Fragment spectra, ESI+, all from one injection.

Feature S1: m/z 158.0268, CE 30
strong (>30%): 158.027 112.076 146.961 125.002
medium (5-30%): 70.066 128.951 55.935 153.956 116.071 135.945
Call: Best ion formula, uncertain: C6H8NO2S+. This scan alone may not settle the call. The spectrum may be mixed. Eluted at 6.1 min.

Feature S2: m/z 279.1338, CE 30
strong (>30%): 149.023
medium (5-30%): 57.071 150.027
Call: Ion C14H19N2O4+, likely [M+H]+ of C14H18N2O4; structure open. This scan alone may not settle the call. The spectrum may be mixed. Eluted at 6.1 min.
Possible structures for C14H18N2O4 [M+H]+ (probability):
  21% tyrosyl-proline, NC(Cc1ccc(O)cc1)C(=O)N1CCCC1C(=O)O
  79% not listed

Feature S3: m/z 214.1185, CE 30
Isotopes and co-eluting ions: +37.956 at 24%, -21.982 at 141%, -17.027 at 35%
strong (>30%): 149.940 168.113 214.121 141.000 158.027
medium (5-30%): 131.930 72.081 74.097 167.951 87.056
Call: Mass differences fit CH2O2 to 168.113. Fragments with one fitting formula: 168.113 C8H14N3O+, 87.056 C3H7N2O+, 74.097 C4H12N+, 72.081 C4H10N+. Eluted at 6.1 min.

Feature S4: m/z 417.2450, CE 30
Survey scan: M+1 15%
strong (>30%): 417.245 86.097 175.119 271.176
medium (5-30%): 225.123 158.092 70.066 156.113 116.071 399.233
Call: Ion C17H33N6O6+, likely [M+H]+ of C17H32N6O6; structure open. Class: Polypeptides. Eluted at 6.2 min.
Possible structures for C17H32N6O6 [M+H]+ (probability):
  9% glutamylleucylarginine, CC(C)CC(NC(=O)C(N)CCC(=O)O)C(=O)NC(CCCN=C(N)N)C(=O)O
  6% CC(C)CC(NC(=O)CCC(N)C(=O)O)C(=O)NC(CCCN=C(N)N)C(=O)O
  4% leucylglutamylarginine, CC(C)CC(N)C(=O)NC(CCC(=O)O)C(=O)NC(CCCN=C(N)N)C(=O)O
  81% not listed

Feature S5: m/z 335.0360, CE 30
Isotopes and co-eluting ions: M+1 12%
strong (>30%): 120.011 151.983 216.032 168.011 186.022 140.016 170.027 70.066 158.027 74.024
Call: Best ion formula, uncertain: C11H15N2O6S2+. Eluted at 6.3 min.

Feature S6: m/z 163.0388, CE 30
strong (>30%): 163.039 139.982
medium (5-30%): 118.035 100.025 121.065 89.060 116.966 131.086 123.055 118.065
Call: Best ion formula, uncertain: C9H7O3+. This scan alone may not settle the call. The spectrum may be mixed. Eluted at 6.3 min.

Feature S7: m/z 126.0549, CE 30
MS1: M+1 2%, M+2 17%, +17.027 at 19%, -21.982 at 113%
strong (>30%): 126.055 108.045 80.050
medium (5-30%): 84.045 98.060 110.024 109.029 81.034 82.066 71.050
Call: Ion C6H8NO2+, likely [M+H]+ of C6H7NO2; structure open. Eluted at 6.4 min.

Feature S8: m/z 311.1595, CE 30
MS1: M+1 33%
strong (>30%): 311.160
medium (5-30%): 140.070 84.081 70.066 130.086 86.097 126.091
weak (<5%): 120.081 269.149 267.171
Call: Best ion formula, uncertain: C15H23N2O5+. Eluted at 6.4 min.

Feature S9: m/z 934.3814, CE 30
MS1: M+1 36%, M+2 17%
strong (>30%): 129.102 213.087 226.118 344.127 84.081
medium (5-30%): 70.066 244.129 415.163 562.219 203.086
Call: Fragments with one fitting formula: 129.102 C6H13N2O+, 84.081 C5H10N+, 70.066 C4H8N+. Eluted at 6.4 min.

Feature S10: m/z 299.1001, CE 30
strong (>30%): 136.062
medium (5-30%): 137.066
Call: Likely 5'-methylthioadenosine, CSCC1OC(n2cnc3c(N)ncnc32)C(O)C1O (C11H15N5O3S, [M+H]+). What was isolated is the M+1 isotope of that ion. Eluted at 6.5 min.

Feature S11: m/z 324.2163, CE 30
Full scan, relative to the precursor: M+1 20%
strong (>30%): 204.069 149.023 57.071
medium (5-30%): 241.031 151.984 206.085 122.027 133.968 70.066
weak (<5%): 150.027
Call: The ion is C18H30NO4+. Much of the strong signal is not assigned to this ion. Eluted at 6.6 min.

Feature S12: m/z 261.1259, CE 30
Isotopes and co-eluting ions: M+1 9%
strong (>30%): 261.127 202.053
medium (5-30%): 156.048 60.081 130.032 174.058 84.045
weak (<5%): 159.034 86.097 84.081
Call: Mass differences fit C3H9N to 202.053. Fragments with one fitting formula: 86.097 C5H12N+, 84.045 C4H6NO+. Eluted at 6.6 min.

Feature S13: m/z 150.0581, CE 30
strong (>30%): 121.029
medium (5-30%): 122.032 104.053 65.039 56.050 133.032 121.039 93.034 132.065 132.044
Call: No confident match or formula. The spectrum may be mixed. Eluted at 6.6 min.

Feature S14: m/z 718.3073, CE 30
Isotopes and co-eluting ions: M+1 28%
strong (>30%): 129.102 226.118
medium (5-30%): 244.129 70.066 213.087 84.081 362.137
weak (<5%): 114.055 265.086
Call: Best ion formula, uncertain: C29H48N7O12S+. Eluted at 6.6 min.

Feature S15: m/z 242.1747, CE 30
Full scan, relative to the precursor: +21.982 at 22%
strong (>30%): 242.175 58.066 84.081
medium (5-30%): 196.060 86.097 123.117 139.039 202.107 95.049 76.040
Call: Ion C13H24NO3+, likely [M+H]+ of C13H23NO3; structure open. Eluted at 6.6 min.

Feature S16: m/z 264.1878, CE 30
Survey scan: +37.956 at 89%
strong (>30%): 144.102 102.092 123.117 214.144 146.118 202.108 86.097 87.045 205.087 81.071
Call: No confident match or formula. Eluted at 6.7 min.

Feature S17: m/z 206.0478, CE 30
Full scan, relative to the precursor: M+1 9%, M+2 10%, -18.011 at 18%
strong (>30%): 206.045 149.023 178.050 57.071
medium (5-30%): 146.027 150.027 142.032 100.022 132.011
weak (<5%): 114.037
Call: Mass differences fit C2H4O2 to 146.027, CH2O2 + H2O to 142.032. Eluted at 6.7 min.

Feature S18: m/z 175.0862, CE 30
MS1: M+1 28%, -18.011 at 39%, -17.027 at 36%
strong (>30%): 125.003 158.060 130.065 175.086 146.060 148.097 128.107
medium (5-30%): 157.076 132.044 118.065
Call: Ion C10H11N2O+, likely [M+H]+ of C10H10N2O; structure open. Eluted at 6.7 min.

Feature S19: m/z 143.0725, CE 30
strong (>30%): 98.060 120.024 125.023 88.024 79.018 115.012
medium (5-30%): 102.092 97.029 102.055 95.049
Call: Fragments with one fitting formula: 97.029 C5H5O2+, 95.049 C6H7O+. The spectrum may be mixed. Eluted at 6.8 min.

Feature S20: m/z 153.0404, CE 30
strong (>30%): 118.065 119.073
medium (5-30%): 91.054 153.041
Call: No confident match or formula. Eluted at 6.8 min.

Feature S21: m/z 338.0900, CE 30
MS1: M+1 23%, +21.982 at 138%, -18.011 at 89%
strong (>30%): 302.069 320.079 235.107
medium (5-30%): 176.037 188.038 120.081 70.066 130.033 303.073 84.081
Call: Mass differences fit 2 H2O to 302.069, C6H10O5 to 176.037. Fragments with one fitting formula: 120.081 C8H10N+, 84.081 C5H10N+. Eluted at 6.8 min.

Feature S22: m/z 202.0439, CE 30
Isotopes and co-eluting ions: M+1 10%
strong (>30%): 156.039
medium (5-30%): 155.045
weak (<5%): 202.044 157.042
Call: The ion is C9H11ClNO2+. What was isolated is the M+2 isotope of that ion. Eluted at 6.8 min.

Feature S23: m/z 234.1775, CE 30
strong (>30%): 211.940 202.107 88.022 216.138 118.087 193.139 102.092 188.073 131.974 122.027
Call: No confident match or formula. Eluted at 6.8 min.

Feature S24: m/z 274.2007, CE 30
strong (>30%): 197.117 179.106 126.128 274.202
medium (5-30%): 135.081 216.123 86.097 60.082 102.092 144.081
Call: Best ion formula, uncertain: C14H28NO4+. Eluted at 6.8 min.

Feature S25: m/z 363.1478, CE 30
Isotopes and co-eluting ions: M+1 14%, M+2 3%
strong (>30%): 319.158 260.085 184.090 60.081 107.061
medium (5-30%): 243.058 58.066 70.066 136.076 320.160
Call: Tentative formulas, best first: C17H23N4O3S+ 0.57. If right, neutral C17H22N4O3S, [M+H]+. Mass differences fit CO2 to 319.158. Fragments with one fitting formula: 136.076 C8H10NO+, 107.061 C6H7N2+, 70.066 C4H8N+. Eluted at 6.9 min.

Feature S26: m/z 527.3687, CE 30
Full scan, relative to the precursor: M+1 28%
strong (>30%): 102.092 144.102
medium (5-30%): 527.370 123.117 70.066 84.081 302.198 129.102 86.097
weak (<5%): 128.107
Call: Ion C28H51N2O7+, likely [M+H]+ of C28H50N2O7; structure open. Eluted at 6.9 min.
Possible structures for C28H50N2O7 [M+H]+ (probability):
  13% CC(=O)OCCN1C(C)(C)CC(OC(=O)CCC(=O)OC2CC(C)(C)N(CCO)C(C)(C)C2)CC1(C)C (in silico)
  87% not listed

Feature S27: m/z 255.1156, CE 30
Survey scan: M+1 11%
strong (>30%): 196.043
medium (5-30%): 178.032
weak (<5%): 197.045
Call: Ion C12H19N2O2S+, likely [M]+ of C12H19N2O2S; structure open. Eluted at 6.9 min.
Possible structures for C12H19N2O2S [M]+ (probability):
  15% C[N+](C)(C)CC(O)CC(=O)Sc1ccccn1 (in silico)
  85% not listed

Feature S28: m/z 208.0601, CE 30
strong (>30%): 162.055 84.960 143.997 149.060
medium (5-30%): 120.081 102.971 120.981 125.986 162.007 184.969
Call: Probably not a sample metabolite as such: calcium adduct ion, CaC4H14N3O4+. The spectrum may be mixed. Eluted at 7.0 min.

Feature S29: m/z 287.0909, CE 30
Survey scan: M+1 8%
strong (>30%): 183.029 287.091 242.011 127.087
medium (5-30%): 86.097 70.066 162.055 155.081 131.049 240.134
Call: Fragments with one fitting formula: 155.081 C7H11N2O2+, 127.087 C6H11N2O+, 86.097 C5H12N+, 70.066 C4H8N+. Eluted at 7.0 min.

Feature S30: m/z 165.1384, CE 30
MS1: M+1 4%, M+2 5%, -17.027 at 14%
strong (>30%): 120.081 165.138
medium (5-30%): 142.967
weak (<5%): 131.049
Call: Best ion formula, uncertain: C10H17N2+. The call may need more than this one scan. Eluted at 7.1 min.

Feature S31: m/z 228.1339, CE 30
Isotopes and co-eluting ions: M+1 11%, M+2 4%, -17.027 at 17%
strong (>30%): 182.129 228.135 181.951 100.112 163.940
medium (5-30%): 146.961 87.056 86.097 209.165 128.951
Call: Best ion formula, uncertain: C10H18N3O3+. Eluted at 7.1 min.

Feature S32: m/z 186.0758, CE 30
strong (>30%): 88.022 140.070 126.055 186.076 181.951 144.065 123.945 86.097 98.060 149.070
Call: The ion is C8H12NO4+. The spectrum may be mixed. Eluted at 7.1 min.

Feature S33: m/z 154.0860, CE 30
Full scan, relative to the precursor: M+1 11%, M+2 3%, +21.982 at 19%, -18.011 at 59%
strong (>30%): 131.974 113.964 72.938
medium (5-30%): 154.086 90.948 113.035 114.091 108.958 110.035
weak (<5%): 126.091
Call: Best ion formula, uncertain: C8H12NO2+. Much of the strong signal is not assigned to this ion. Eluted at 7.2 min.

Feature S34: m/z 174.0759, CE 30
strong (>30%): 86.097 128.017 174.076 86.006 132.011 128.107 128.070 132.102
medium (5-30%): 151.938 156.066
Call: Best ion formula, uncertain: C7H12NO4+. The spectrum may be mixed. Eluted at 7.4 min.

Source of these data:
Source: Mus musculus
MS platform: Thermo Q Exactive Orbitrap
Run details: method: positive mode; strain: C57BL/6; material: kidney; treatment: unilateral ischemia-reperfusion (UIR); time: day 21 after surgery; fg-4592(10 mg/kg): 10
Study: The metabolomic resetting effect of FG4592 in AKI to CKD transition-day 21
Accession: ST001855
